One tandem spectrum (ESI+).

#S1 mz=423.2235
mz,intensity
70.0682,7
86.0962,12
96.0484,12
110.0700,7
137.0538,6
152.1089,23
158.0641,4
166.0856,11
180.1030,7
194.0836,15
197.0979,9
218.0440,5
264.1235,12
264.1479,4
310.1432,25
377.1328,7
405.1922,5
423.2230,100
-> By mass alone: 86.0962 C5H12N+. Often a marker: 86.0962 (leucine or isoleucine immonium); isomers are possible. RT 11.7 min.

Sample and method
Source given for the study: vinegar
Acquired on: Agilent 5977B,  TripleTOF5600
Material: commercial vinegar
Study: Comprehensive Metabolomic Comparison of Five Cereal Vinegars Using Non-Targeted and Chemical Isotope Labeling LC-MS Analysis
Keywords: GC-MS, LC-MS
Repository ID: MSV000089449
